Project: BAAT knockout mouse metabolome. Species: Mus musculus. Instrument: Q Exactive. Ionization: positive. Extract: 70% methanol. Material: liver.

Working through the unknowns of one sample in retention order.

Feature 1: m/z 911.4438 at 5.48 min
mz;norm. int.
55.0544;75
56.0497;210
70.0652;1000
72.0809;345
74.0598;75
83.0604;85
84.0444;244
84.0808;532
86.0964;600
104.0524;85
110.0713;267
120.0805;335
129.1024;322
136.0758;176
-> By mass alone: 136.0758 C8H10NO+, 110.0713 C5H8N3+, 86.0964 C5H12N+, 84.0808 C5H10N+, 84.0444 C4H6NO+, 83.0604 C4H7N2+, 74.0598 C3H8NO+, 72.0809 C4H10N+, 70.0652 C4H8N+, 56.0497 C3H6N+, 55.0544 C4H7+. Commonly read as 136.0758 (tyrosine immonium), 110.0713 (histidine immonium), 86.0964 (leucine or isoleucine immonium), though other structures fit.

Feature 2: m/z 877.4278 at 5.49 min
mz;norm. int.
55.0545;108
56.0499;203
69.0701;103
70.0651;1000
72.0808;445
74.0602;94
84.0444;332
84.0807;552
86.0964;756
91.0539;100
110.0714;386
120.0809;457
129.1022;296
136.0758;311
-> By mass alone: 136.0758 C8H10NO+, 110.0714 C5H8N3+, 91.0539 C7H7+, 86.0964 C5H12N+, 84.0807 C5H10N+, 84.0444 C4H6NO+, 74.0602 C3H8NO+, 72.0808 C4H10N+, 70.0651 C4H8N+, 69.0701 C5H9+, 56.0499 C3H6N+, 55.0545 C4H7+. Commonly read as 136.0758 (tyrosine immonium), 110.0714 (histidine immonium), 86.0964 (leucine or isoleucine immonium), though other structures fit.

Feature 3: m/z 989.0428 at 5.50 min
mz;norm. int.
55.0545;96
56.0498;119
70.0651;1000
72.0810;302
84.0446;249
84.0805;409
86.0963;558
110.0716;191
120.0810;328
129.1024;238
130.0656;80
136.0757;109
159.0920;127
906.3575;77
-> By mass alone: 159.0920 C10H11N2+, 136.0757 C8H10NO+, 130.0656 C9H8N+, 110.0716 C5H8N3+, 86.0963 C5H12N+, 84.0805 C5H10N+, 84.0446 C4H6NO+, 72.0810 C4H10N+, 70.0651 C4H8N+, 56.0498 C3H6N+, 55.0545 C4H7+. Commonly read as 110.0716 (histidine immonium), 86.0963 (leucine or isoleucine immonium), 84.0805 (lysine or pipecolate immonium), though other structures fit.

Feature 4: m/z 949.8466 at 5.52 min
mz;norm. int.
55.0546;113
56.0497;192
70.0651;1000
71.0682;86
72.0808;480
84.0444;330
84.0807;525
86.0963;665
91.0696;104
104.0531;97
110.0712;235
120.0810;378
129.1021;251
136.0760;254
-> By mass alone: 136.0760 C8H10NO+, 110.0712 C5H8N3+, 86.0963 C5H12N+, 84.0807 C5H10N+, 84.0444 C4H6NO+, 72.0808 C4H10N+, 70.0651 C4H8N+, 56.0497 C3H6N+, 55.0546 C4H7+. Commonly read as 136.0760 (tyrosine immonium), 110.0712 (histidine immonium), 86.0963 (leucine or isoleucine immonium), though other structures fit.

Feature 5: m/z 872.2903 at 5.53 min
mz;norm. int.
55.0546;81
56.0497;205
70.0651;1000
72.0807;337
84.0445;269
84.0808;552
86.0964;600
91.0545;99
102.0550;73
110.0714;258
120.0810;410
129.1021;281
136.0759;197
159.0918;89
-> By mass alone: 159.0918 C10H11N2+, 136.0759 C8H10NO+, 110.0714 C5H8N3+, 102.0550 C4H8NO2+, 91.0545 C7H7+, 86.0964 C5H12N+, 84.0808 C5H10N+, 84.0445 C4H6NO+, 72.0807 C4H10N+, 70.0651 C4H8N+, 56.0497 C3H6N+, 55.0546 C4H7+. Commonly read as 136.0759 (tyrosine immonium), 110.0714 (histidine immonium), 86.0964 (leucine or isoleucine immonium), though other structures fit.

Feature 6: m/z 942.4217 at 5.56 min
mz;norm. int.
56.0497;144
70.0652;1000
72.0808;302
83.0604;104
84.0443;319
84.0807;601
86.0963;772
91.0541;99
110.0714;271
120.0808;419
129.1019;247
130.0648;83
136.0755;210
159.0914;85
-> By mass alone: 159.0914 C10H11N2+, 136.0755 C8H10NO+, 130.0648 C9H8N+, 110.0714 C5H8N3+, 91.0541 C7H7+, 86.0963 C5H12N+, 84.0807 C5H10N+, 84.0443 C4H6NO+, 83.0604 C4H7N2+, 72.0808 C4H10N+, 70.0652 C4H8N+, 56.0497 C3H6N+. Commonly read as 136.0755 (tyrosine immonium), 110.0714 (histidine immonium), 86.0963 (leucine or isoleucine immonium), though other structures fit.

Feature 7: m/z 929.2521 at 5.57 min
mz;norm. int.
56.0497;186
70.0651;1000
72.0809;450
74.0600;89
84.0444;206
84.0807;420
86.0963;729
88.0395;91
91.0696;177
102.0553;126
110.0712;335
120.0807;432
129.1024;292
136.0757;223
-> By mass alone: 136.0757 C8H10NO+, 110.0712 C5H8N3+, 102.0553 C4H8NO2+, 88.0395 C3H6NO2+, 86.0963 C5H12N+, 84.0807 C5H10N+, 84.0444 C4H6NO+, 74.0600 C3H8NO+, 72.0809 C4H10N+, 70.0651 C4H8N+, 56.0497 C3H6N+. Commonly read as 136.0757 (tyrosine immonium), 110.0712 (histidine immonium), 86.0963 (leucine or isoleucine immonium), though other structures fit.

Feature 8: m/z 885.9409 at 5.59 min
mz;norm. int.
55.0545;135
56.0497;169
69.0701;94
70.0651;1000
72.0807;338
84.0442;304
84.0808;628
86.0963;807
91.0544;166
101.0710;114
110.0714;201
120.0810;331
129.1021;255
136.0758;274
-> By mass alone: 136.0758 C8H10NO+, 110.0714 C5H8N3+, 101.0710 C4H9N2O+, 91.0544 C7H7+, 86.0963 C5H12N+, 84.0808 C5H10N+, 84.0442 C4H6NO+, 72.0807 C4H10N+, 70.0651 C4H8N+, 69.0701 C5H9+, 56.0497 C3H6N+, 55.0545 C4H7+. Commonly read as 136.0758 (tyrosine immonium), 110.0714 (histidine immonium), 91.0544 (benzyl or tropylium), though other structures fit.

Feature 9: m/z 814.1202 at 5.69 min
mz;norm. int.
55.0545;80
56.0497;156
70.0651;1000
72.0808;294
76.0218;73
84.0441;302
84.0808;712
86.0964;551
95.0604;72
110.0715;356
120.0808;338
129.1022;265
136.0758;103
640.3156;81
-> By mass alone: 136.0758 C8H10NO+, 110.0715 C5H8N3+, 95.0604 C5H7N2+, 86.0964 C5H12N+, 84.0808 C5H10N+, 84.0441 C4H6NO+, 72.0808 C4H10N+, 70.0651 C4H8N+, 56.0497 C3H6N+, 55.0545 C4H7+. Commonly read as 110.0715 (histidine immonium), 86.0964 (leucine or isoleucine immonium), 84.0808 (lysine or pipecolate immonium), though other structures fit.

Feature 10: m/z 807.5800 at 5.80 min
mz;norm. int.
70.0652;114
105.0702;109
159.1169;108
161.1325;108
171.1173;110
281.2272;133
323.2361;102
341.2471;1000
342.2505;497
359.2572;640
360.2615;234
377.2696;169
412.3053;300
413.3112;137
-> By mass alone: 171.1173 C13H15+, 161.1325 C12H17+, 159.1169 C12H15+, 105.0702 C8H9+, 70.0652 C4H8N+.

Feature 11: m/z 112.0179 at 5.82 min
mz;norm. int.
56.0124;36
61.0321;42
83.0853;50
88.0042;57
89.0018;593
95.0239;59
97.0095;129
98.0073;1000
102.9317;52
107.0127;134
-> No annotation.

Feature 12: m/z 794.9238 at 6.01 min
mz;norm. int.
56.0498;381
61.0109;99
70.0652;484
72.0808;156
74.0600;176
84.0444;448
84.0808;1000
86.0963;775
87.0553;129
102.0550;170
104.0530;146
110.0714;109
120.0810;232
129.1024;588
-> By mass alone: 110.0714 C5H8N3+, 102.0550 C4H8NO2+, 87.0553 C3H7N2O+, 86.0963 C5H12N+, 84.0808 C5H10N+, 84.0444 C4H6NO+, 74.0600 C3H8NO+, 72.0808 C4H10N+, 70.0652 C4H8N+, 56.0498 C3H6N+. Commonly read as 86.0963 (leucine or isoleucine immonium), 84.0808 (lysine or pipecolate immonium), 84.0444 (glutamate or glutamine fragment), though other structures fit.

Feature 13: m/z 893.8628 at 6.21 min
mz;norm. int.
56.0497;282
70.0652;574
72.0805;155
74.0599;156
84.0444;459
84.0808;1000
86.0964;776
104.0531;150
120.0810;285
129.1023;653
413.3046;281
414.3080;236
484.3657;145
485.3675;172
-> By mass alone: 86.0964 C5H12N+, 84.0808 C5H10N+, 84.0444 C4H6NO+, 74.0599 C3H8NO+, 72.0805 C4H10N+, 70.0652 C4H8N+, 56.0497 C3H6N+. Commonly read as 86.0964 (leucine or isoleucine immonium), 84.0808 (lysine or pipecolate immonium), 84.0444 (glutamate or glutamine fragment), though other structures fit.

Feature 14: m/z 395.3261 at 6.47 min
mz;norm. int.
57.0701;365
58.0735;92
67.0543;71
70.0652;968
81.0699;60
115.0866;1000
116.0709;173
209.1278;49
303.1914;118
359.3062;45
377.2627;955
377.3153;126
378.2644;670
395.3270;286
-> Losses from the precursor: H2O to 377.3153. By mass alone: 116.0709 C5H10NO2+, 115.0866 C5H11N2O+, 81.0699 C6H9+, 70.0652 C4H8N+, 67.0543 C5H7+, 57.0701 C4H9+. Commonly read as 70.0652 (proline immonium), though other structures fit.

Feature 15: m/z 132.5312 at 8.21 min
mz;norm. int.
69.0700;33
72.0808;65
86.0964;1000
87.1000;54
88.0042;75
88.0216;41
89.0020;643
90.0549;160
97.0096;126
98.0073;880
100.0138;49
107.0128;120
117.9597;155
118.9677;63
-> Unknown.
